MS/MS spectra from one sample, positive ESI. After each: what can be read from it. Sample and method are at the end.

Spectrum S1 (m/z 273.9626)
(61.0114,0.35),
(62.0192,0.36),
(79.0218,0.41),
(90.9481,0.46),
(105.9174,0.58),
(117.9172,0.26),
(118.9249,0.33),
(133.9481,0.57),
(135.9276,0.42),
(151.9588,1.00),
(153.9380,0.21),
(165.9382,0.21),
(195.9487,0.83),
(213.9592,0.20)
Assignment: Reads as inorganic or metal-containing ion. Confidence 0.80. Retention time: 1.3 min.

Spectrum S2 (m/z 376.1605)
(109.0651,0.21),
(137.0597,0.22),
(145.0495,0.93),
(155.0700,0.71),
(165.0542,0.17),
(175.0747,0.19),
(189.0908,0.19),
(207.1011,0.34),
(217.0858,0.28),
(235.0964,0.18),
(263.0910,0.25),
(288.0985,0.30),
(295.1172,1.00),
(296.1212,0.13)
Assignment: Fragments with one fitting formula: 155.0700 C8H11O3+, 109.0651 C7H9O+. Retention time: 1.5 min.

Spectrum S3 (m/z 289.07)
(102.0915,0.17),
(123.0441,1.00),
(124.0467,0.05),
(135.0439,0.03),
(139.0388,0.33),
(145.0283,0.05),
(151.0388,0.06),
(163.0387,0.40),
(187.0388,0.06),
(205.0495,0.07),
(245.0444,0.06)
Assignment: Fragments with one fitting formula: 139.0388 C7H7O3+, 123.0441 C7H7O2+, 102.0915 C5H12NO+. Retention time: 1.4 min.

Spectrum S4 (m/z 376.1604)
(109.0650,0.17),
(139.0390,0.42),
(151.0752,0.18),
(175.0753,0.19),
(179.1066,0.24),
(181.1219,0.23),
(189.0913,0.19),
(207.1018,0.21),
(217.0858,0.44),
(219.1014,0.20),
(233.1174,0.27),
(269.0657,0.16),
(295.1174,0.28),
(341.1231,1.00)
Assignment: Fragments with one fitting formula: 139.0390 C7H7O3+, 109.0650 C7H9O+. Retention time: 1.4 min.

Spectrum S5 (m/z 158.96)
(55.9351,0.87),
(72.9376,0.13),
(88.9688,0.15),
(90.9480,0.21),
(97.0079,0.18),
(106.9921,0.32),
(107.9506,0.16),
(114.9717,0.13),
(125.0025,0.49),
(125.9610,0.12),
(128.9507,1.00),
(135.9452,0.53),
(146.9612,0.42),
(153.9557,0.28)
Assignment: Reads as inorganic or metal-containing ion. Confidence 0.80. Retention time: 1.6 min.

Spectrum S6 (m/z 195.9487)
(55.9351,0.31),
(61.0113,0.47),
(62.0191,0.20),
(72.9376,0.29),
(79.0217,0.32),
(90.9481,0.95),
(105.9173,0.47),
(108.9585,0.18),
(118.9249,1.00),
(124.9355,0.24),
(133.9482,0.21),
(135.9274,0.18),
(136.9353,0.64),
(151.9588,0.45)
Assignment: Reads as inorganic or metal-containing ion. Confidence 0.80. Retention time: 1.4 min.

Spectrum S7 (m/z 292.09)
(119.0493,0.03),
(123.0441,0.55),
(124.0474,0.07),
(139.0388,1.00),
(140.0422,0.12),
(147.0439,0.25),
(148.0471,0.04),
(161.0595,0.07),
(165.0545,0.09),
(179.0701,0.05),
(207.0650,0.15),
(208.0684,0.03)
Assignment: [M+H]+ of C15H14O6, probably epicatechin, Oc1cc(O)c2c(c1)OC(c1ccc(O)c(O)c1)C(O)C2. What was isolated is the M+1 isotope of that ion. Confidence 0.77. Retention time: 1.4 min.

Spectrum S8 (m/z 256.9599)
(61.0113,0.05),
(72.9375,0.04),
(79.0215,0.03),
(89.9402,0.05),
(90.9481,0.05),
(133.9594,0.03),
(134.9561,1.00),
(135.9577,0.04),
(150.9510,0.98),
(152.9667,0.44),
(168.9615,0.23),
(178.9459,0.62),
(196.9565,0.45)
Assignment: Reads as inorganic or metal-containing ion. Confidence 0.80. Retention time: 1.3 min.

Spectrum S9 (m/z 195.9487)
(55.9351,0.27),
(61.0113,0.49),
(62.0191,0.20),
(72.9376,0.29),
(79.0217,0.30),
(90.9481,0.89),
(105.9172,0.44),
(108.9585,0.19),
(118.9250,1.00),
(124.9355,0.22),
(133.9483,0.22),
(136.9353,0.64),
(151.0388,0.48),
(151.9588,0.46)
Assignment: Reads as inorganic or metal-containing ion. Confidence 0.80. Retention time: 1.5 min.

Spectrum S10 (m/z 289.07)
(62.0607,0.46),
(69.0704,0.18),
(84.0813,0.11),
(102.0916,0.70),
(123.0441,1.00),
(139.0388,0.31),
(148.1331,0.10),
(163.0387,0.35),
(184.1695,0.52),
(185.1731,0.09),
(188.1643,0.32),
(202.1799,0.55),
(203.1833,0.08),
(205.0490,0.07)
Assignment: Fragments with one fitting formula: 139.0388 C7H7O3+, 123.0441 C7H7O2+, 102.0916 C5H12NO+, 84.0813 C5H10N+, 69.0704 C5H9+, 62.0607 C2H8NO+. Retention time: 1.6 min.

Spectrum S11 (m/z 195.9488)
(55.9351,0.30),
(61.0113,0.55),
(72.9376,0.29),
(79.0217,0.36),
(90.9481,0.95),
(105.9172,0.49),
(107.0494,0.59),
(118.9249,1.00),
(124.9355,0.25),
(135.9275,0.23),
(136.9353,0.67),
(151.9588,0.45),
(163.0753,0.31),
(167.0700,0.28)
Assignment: Reads as iron adduct ion (FeC4H4N4S+). Confidence 0.97. Retention time: 1.6 min.

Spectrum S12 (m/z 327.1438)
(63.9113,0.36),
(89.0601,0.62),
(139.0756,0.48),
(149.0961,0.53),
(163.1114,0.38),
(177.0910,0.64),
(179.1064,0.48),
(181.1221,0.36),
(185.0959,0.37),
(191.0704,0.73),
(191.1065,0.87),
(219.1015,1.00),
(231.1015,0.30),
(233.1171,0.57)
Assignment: Fragments with one fitting formula: 149.0961 C10H13O+, 139.0756 C8H11O2+, 89.0601 C4H9O2+. Often a marker: 89.0601 (polyethylene glycol unit); isomers are possible. Retention time: 1.4 min.

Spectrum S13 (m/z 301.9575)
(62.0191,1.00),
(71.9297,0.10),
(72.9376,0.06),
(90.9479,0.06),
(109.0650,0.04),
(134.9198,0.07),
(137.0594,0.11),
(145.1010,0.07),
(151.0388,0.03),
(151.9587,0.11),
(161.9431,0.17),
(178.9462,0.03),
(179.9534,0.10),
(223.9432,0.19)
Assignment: Reads as inorganic or metal-containing ion. Confidence 0.80. Retention time: 1.2 min.

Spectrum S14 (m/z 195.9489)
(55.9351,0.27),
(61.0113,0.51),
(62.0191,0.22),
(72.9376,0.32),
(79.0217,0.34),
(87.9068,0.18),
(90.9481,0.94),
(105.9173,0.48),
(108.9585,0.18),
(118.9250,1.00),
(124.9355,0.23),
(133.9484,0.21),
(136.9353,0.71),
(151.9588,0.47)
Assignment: Reads as inorganic or metal-containing ion. Confidence 0.80. Retention time: 1.3 min.

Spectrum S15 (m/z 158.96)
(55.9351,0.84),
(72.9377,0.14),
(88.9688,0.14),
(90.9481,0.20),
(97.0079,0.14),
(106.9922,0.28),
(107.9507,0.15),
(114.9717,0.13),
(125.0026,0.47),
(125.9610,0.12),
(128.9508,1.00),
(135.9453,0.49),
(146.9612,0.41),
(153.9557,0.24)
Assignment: Reads as inorganic or metal-containing ion. Confidence 0.80. Retention time: 1.4 min.

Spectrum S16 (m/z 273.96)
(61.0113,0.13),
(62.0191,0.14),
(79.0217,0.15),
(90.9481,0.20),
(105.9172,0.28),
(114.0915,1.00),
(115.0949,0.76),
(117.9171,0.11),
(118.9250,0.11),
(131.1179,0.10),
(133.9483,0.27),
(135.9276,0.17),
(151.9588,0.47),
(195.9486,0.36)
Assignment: Reads as inorganic or metal-containing ion. Confidence 0.80. Retention time: 1.2 min.

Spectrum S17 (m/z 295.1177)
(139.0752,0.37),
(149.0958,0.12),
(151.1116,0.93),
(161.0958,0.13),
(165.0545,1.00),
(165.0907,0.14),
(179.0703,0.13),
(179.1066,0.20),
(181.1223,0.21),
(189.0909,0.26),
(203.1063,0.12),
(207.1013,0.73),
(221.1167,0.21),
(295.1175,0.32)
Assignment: Fragments with one fitting formula: 161.0958 C11H13O+, 151.1116 C10H15O+, 149.0958 C10H13O+. Retention time: 1.5 min.

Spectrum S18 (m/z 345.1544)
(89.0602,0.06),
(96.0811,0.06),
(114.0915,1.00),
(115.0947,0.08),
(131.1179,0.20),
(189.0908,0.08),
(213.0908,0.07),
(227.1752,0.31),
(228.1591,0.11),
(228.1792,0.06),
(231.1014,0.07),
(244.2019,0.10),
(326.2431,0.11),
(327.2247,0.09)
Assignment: Fragments with one fitting formula: 131.1179 C6H15N2O+, 114.0915 C6H12NO+, 96.0811 C6H10N+, 89.0602 C4H9O2+. Retention time: 1.4 min.

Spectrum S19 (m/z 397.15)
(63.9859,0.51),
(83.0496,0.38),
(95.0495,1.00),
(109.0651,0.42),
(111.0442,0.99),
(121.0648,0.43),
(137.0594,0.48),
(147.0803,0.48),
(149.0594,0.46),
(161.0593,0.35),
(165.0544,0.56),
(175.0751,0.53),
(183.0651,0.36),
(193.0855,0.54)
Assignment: Fragments with one fitting formula: 121.0648 C8H9O+, 111.0442 C6H7O2+, 109.0651 C7H9O+, 95.0495 C6H7O+, 83.0496 C5H7O+. Retention time: 1.5 min.

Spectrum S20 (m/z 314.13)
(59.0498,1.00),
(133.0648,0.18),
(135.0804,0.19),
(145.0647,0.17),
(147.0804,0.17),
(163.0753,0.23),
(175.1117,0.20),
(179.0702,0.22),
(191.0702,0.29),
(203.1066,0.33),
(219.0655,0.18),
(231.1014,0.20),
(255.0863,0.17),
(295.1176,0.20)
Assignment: Fragments with one fitting formula: 135.0804 C9H11O+. Retention time: 1.3 min.

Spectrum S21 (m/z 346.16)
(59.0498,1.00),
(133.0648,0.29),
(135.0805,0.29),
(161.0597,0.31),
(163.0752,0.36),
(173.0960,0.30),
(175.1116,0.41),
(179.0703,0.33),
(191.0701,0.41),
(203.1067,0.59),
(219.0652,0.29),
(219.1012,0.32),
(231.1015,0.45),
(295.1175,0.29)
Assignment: Fragments with one fitting formula: 135.0805 C9H11O+. Retention time: 1.3 min.

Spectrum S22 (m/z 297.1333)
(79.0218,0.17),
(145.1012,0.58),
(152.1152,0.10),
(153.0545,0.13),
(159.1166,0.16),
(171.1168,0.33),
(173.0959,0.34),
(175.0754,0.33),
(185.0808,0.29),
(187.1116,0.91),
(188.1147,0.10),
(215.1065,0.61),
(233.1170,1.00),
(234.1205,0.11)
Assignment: Fragments with one fitting formula: 159.1166 C12H15+, 153.0545 C8H9O3+, 145.1012 C11H13+. Retention time: 1.4 min.

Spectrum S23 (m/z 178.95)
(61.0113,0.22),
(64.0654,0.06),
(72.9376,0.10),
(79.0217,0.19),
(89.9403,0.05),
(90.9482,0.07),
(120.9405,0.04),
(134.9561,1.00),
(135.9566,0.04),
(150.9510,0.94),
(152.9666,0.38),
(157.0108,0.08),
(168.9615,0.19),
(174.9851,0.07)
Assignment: Reads as inorganic or metal-containing ion. Confidence 0.80. Retention time: 1.2 min.

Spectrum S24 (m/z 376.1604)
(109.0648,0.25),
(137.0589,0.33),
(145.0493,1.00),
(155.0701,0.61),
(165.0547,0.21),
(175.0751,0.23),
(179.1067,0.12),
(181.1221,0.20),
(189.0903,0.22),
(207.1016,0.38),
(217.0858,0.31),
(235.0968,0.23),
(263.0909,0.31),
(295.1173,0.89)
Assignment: Fragments with one fitting formula: 155.0701 C8H11O3+, 109.0648 C7H9O+. Retention time: 1.6 min.

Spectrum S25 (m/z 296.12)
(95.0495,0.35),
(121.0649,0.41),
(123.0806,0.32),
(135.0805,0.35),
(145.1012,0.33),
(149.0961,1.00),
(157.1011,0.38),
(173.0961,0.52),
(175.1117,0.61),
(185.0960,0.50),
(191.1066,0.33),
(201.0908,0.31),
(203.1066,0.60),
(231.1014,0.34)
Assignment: Fragments with one fitting formula: 157.1011 C12H13+, 95.0495 C6H7O+. Retention time: 1.3 min.

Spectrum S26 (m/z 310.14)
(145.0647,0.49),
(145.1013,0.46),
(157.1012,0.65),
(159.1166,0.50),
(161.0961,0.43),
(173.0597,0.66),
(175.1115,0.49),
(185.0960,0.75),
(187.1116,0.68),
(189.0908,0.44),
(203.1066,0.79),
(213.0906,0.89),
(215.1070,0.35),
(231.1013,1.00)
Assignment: Fragments with one fitting formula: 159.1166 C12H15+, 157.1012 C12H13+, 145.1013 C11H13+. Retention time: 1.3 min.

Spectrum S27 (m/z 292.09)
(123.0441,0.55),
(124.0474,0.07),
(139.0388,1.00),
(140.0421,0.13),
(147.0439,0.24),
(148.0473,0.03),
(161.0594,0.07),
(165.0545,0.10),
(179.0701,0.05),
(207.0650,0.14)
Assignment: [M+H]+ of C15H14O6, probably epicatechin, Oc1cc(O)c2c(c1)OC(c1ccc(O)c(O)c1)C(O)C2. What was isolated is the M+1 isotope of that ion. Confidence 0.78. Retention time: 1.5 min.

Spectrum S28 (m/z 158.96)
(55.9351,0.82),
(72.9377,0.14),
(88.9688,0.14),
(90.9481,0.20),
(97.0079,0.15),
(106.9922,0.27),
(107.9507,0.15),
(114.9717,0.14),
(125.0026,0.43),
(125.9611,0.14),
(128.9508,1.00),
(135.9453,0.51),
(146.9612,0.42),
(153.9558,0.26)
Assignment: Reads as inorganic or metal-containing ion. Confidence 0.80. Retention time: 1.2 min.

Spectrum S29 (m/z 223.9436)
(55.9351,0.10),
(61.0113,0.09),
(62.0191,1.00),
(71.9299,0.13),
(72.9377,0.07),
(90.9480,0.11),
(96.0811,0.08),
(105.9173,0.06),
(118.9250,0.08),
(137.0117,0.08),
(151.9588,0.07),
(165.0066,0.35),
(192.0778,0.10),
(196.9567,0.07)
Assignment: Reads as inorganic or metal-containing ion. Confidence 0.80. Retention time: 1.2 min.

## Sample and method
Species: Euphorbiaceae
MS platform: Q-Exactive Plus
Preparation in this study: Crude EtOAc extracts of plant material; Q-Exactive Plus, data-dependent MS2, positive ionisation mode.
Method: Q-Exactive Plus, ddMS2, positive mode
Extract: ethyl acetate
Material: plant crude extract
Setting: New Caledonia
Data set: New Caledonian Euphorbiaceae part1
